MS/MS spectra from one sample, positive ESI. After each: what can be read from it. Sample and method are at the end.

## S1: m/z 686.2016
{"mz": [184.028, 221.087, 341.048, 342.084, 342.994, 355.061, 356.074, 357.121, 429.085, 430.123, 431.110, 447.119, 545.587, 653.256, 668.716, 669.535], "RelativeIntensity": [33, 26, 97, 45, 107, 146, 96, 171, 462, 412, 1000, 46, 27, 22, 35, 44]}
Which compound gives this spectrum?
Likely siloxane background ion. This scan alone may not settle the call. Observed at 46.4 min.

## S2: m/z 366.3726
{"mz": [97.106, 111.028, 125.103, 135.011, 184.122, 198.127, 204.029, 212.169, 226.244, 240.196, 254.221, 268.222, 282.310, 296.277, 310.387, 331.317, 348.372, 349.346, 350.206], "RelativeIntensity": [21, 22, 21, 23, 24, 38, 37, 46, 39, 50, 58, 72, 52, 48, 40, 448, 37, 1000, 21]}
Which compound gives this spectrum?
Tentative composition C24H48NO+. Observed at 46.8 min.
Assigned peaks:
  m/z 349.346 C24H45O+ loss of NH3

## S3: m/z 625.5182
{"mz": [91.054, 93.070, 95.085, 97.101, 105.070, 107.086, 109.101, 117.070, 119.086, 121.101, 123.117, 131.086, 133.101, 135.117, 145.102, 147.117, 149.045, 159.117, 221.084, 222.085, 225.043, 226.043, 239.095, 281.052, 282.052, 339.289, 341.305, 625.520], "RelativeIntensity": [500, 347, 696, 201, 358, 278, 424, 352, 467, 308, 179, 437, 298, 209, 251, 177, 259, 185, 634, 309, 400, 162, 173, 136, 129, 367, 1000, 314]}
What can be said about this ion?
Tentative composition C41H69O4+. Observed at 47.0 min.
Assigned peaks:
  m/z 91.054 C7H7+
  m/z 93.070 C7H9+
  m/z 95.085 C7H11+
  m/z 97.101 C7H13+
  m/z 105.070 C8H9+
  m/z 107.086 C8H11+
  m/z 109.101 C8H13+
  m/z 117.070 C9H9+
  m/z 119.086 C9H11+
  m/z 121.101 C9H13+
  m/z 123.117 C9H15+
  m/z 131.086 C10H11+
  m/z 133.101 C10H13+
  m/z 135.117 C10H15+
  m/z 145.102 C11H13+
  m/z 147.117 C11H15+
  m/z 159.117 C12H15+
  m/z 339.289 C21H39O3+
  m/z 341.305 C21H41O3+
  m/z 625.520 C41H69O4+ (precursor)

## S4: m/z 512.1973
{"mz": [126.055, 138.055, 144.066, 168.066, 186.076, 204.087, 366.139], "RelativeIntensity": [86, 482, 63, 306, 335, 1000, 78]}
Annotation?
[M+H-H2O]+ of C20H35NO15; a weak lead is globo-H, CC(=O)NC1C(O)OC(CO)C(O)C1OC1OC(CO)C(O)C(O)C1OC1OC(C)C(O)C(O)C1O or something close to it. Class: Organooxygen compounds. Observed at 47.0 min.
Possible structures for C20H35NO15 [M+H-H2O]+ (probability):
  globo-H, CC(=O)NC1C(O)OC(CO)C(O)C1OC1OC(CO)C(O)C(O)C1OC1OC(C)C(O)C(O)C1O, p=0.31
  Glycan Le-X Trisaccharide, CC(=O)NC1C(O)OC(CO)C(OC2OC(CO)C(O)C(O)C2O)C1OC1OC(C)C(O)C(O)C1O, p=0.08
  Glycan Le-A Trisaccharide, CC(=O)NC1C(O)OC(CO)C(OC2OC(C)C(O)C(O)C2O)C1OC1OC(CO)C(O)C(O)C1O, p=0.06
  none of these, p=0.55
Assigned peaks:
  m/z 126.055 C6H8NO2+
  m/z 138.055 C7H8NO2+
  m/z 144.066 C6H10NO3+
  m/z 168.066 C8H10NO3+
  m/z 186.076 C8H12NO4+
  m/z 204.087 C8H14NO5+
  m/z 366.139 C14H24NO10+

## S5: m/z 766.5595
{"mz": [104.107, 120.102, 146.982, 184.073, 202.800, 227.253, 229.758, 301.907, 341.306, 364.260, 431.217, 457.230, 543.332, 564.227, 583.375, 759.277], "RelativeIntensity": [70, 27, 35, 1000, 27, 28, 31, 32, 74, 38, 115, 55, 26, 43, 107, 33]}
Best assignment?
Tentative composition C40H81NO10P+. This scan alone may not settle the call. Observed at 47.1 min.
Assigned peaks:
  m/z 104.107 C5H14NO+
  m/z 184.073 C5H15NO4P+
  m/z 341.306 C21H41O3+

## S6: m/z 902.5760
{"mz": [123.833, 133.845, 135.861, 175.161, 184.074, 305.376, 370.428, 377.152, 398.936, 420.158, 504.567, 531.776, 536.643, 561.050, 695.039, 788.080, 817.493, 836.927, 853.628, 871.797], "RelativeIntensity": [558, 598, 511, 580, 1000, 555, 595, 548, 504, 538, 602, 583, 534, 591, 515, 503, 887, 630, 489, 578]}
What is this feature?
Tentative composition C47H85NO13P+. Another ion of the same compound would help confirm this. Observed at 47.2 min.

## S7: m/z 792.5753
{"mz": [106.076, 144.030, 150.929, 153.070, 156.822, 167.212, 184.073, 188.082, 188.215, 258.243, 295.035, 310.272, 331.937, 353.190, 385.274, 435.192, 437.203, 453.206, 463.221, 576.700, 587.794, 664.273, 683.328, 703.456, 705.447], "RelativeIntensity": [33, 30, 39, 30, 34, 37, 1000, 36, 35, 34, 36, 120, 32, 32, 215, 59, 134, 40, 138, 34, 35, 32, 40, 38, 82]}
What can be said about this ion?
Probably PS 36:0, C42H82NO10P, as [M+H]+. This scan alone may not settle the call. Observed at 47.4 min.
Assigned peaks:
  m/z 184.073 C5H15NO4P+
  m/z 385.274 C25H37O3+
  m/z 435.192 C23H32O6P+

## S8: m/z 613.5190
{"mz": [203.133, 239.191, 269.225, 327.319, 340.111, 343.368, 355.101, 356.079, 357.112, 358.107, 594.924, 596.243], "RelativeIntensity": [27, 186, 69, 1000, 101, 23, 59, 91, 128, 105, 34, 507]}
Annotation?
Tentative composition C40H69O4+. This scan alone may not settle the call. Some main peaks are unassigned, so the spectrum may be mixed. Observed at 47.6 min.

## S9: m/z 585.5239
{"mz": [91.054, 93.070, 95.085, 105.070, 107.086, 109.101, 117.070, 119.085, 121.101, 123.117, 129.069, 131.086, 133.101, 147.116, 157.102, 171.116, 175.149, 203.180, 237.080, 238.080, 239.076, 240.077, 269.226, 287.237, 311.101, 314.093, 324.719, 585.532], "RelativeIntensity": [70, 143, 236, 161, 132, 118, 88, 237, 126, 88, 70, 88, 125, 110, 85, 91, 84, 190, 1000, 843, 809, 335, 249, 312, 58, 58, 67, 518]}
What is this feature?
Low-mass fragments fit 171.116 C13H15+, 157.102 C12H13+, 147.116 C11H15+, 133.101 C10H13+, 131.086 C10H11+, 129.069 C10H9+, 123.117 C9H15+, 121.101 C9H13+, 119.085 C9H11+, 117.070 C9H9+, 109.101 C8H13+, 107.086 C8H11+, 105.070 C8H9+, 95.085 C7H11+, 93.070 C7H9+, 91.054 C7H7+. No confident formula. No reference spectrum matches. Observed at 47.7 min.

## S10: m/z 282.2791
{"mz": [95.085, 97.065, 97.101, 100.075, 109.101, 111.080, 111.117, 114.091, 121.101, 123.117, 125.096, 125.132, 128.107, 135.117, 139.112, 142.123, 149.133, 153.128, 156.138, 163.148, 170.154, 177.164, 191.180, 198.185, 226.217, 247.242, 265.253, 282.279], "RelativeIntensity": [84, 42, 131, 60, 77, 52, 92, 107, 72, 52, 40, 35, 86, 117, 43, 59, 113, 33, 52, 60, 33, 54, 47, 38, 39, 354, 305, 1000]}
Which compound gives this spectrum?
A weak lead: FA 18:1 amide, C18H35NO, [M+H]+. Observed at 48.1 min.
Assigned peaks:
  m/z 95.085 C7H11+
  m/z 97.065 C6H9O+
  m/z 97.101 C7H13+
  m/z 100.075 C5H10NO+
  m/z 109.101 C8H13+
  m/z 111.080 C7H11O+
  m/z 111.117 C8H15+
  m/z 114.091 C6H12NO+
  m/z 121.101 C9H13+
  m/z 123.117 C9H15+
  m/z 125.096 C8H13O+
  m/z 125.132 C9H17+
  m/z 128.107 C7H14NO+
  m/z 135.117 C10H15+
  m/z 139.112 C9H15O+
  m/z 142.123 C8H16NO+
  m/z 149.133 C11H17+
  m/z 153.128 C10H17O+
  m/z 156.138 C9H18NO+
  m/z 170.154 C10H20NO+
  m/z 198.185 C12H24NO+ loss of C6H12
  m/z 226.217 C14H28NO+ loss of C4H8
  m/z 247.242 C18H31+ loss of H2O + NH3
  m/z 265.253 C18H33O+ loss of NH3
  m/z 282.279 C18H36NO+ (precursor)

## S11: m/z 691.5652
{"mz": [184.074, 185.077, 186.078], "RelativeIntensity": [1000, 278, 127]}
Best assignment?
Likely inorganic or metal-containing ion. This scan alone may not settle the call. Observed at 48.2 min.

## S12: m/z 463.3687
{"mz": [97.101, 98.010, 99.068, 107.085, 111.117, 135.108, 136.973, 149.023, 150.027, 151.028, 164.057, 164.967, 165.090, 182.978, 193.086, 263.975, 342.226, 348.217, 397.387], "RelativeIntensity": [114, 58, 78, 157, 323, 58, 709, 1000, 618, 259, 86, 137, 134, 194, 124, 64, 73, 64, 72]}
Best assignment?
Low-mass fragments fit 111.117 C8H15+, 107.085 C8H11+, 97.101 C7H13+. No confident formula. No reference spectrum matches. Observed at 48.3 min.

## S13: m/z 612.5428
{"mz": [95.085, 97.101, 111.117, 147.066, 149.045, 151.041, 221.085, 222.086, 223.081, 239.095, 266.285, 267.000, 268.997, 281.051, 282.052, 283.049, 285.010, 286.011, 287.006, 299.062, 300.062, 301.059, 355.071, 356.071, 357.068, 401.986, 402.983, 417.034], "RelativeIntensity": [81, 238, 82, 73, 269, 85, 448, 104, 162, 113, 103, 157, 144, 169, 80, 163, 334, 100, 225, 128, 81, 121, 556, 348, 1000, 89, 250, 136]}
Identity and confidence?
Low-mass fragments fit 147.066 C7H7N4+, 111.117 C8H15+, 97.101 C7H13+, 95.085 C7H11+. No confident formula. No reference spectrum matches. Observed at 48.5 min.

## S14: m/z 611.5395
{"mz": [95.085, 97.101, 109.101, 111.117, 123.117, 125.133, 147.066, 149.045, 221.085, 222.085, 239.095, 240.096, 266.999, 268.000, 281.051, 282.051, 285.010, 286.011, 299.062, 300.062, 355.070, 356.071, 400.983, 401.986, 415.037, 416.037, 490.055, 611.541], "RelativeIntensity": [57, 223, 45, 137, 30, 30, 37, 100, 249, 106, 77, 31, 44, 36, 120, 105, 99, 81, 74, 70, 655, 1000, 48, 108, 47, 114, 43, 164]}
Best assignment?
Low-mass fragments fit 111.117 C8H15+, 97.101 C7H13+, 95.085 C7H11+. No confident formula. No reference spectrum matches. Observed at 48.5 min.

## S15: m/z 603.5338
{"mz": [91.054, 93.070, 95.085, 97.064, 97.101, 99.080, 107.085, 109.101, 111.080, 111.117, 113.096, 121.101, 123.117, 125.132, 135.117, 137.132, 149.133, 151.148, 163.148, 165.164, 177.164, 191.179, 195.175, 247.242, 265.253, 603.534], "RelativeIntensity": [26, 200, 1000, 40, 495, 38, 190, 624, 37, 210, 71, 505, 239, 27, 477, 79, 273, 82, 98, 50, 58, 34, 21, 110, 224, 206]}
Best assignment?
Ion C39H71O4+, likely [M+H-H2O]+ of C39H72O5; structure open. Class: Glycerolipids. Observed at 49.0 min.
Assigned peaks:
  m/z 93.070 C7H9+
  m/z 95.085 C7H11+
  m/z 97.101 C7H13+
  m/z 107.085 C8H11+
  m/z 109.101 C8H13+
  m/z 111.117 C8H15+
  m/z 113.096 C7H13O+
  m/z 121.101 C9H13+
  m/z 123.117 C9H15+
  m/z 135.117 C10H15+
  m/z 137.132 C10H17+
  m/z 149.133 C11H17+
  m/z 151.148 C11H19+
  m/z 163.148 C12H19+
  m/z 165.164 C12H21+
  m/z 177.164 C13H21+
  m/z 247.242 C18H31+
  m/z 265.253 C18H33O+
  m/z 603.534 C39H71O4+ (precursor)

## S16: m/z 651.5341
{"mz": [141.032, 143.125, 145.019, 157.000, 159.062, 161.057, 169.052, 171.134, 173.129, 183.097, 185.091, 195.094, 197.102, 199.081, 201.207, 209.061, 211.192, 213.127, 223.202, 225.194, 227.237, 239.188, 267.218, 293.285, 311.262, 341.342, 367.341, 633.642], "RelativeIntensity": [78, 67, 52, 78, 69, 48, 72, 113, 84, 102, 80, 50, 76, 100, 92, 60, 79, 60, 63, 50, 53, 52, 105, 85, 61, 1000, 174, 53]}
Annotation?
Ion C43H71O4+, likely [M+H-H2O]+ of C43H72O5; structure open. Class: Glycerolipids. This scan alone may not settle the call. Observed at 49.1 min.
Assigned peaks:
  m/z 209.061 C14H9O2+
  m/z 213.127 C15H17O+
  m/z 227.237 C15H31O+
  m/z 293.285 C20H37O+
  m/z 341.342 C22H45O2+

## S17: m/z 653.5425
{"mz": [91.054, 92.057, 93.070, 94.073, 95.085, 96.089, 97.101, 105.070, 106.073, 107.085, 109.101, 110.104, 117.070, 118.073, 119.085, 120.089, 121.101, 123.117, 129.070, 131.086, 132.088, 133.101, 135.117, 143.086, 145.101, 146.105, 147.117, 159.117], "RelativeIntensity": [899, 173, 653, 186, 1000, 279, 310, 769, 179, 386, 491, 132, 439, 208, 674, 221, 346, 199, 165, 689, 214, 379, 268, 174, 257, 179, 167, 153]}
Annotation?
Low-mass fragments fit 159.117 C12H15+, 147.117 C11H15+, 145.101 C11H13+, 143.086 C11H11+, 135.117 C10H15+, 133.101 C10H13+, 131.086 C10H11+, 129.070 C10H9+, 123.117 C9H15+, 121.101 C9H13+, 119.085 C9H11+, 117.070 C9H9+, 109.101 C8H13+, 107.085 C8H11+, 105.070 C8H9+, 97.101 C7H13+, 95.085 C7H11+, 93.070 C7H9+, 91.054 C7H7+. Often a marker: 91.054 (benzyl or tropylium); isomers are possible. No confident formula. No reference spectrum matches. Observed at 49.4 min.

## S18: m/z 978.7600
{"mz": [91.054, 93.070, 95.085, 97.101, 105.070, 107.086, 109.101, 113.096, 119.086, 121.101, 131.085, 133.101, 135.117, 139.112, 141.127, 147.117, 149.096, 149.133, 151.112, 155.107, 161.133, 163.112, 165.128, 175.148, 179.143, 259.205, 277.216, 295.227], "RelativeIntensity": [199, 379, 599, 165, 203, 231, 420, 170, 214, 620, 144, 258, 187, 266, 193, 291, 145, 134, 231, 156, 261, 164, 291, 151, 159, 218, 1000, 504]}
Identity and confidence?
Ion C57H104NO11+, likely [M+NH4]+ of C57H100O11; structure open. Class: Glycerolipids. Observed at 49.4 min.
Assigned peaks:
  m/z 91.054 C7H7+
  m/z 93.070 C7H9+
  m/z 95.085 C7H11+
  m/z 97.101 C7H13+
  m/z 105.070 C8H9+
  m/z 107.086 C8H11+
  m/z 109.101 C8H13+
  m/z 113.096 C7H13O+
  m/z 119.086 C9H11+
  m/z 121.101 C9H13+
  m/z 131.085 C10H11+
  m/z 133.101 C10H13+
  m/z 135.117 C10H15+
  m/z 139.112 C9H15O+
  m/z 141.127 C9H17O+
  m/z 147.117 C11H15+
  m/z 149.096 C10H13O+
  m/z 149.133 C11H17+
  m/z 151.112 C10H15O+
  m/z 155.107 C9H15O2+
  m/z 161.133 C12H17+
  m/z 163.112 C11H15O+
  m/z 165.128 C11H17O+
  m/z 175.148 C13H19+
  m/z 179.143 C12H19O+
  m/z 259.205 C18H27O+
  m/z 277.216 C18H29O2+
  m/z 295.227 C18H31O3+

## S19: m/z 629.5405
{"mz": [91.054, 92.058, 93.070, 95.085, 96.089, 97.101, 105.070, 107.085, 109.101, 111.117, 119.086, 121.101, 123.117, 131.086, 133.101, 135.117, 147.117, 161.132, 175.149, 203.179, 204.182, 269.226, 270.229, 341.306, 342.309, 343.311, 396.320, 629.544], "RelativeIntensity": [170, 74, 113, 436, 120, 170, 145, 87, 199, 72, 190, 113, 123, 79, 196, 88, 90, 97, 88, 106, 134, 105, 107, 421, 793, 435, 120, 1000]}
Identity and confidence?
Low-mass fragments fit 161.132 C12H17+, 147.117 C11H15+, 135.117 C10H15+, 133.101 C10H13+, 131.086 C10H11+, 123.117 C9H15+, 121.101 C9H13+, 119.086 C9H11+, 111.117 C8H15+, 109.101 C8H13+, 107.085 C8H11+, 105.070 C8H9+, 97.101 C7H13+, 95.085 C7H11+, 93.070 C7H9+, 91.054 C7H7+. Often a marker: 91.054 (benzyl or tropylium); isomers are possible. No confident formula. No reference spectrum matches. Observed at 49.9 min.

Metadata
Organism or sample type: Homo sapiens
MS platform: LTQ Orbitrap Velos
Study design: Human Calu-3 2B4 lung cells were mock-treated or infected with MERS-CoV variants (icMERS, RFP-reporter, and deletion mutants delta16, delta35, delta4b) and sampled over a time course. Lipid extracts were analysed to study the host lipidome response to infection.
This injection: material: Calu-3 2B4 cells; treatment: MERS-CoV delta16 mutant infection; time: 0 hours; method: lipidomics, positive mode
Title: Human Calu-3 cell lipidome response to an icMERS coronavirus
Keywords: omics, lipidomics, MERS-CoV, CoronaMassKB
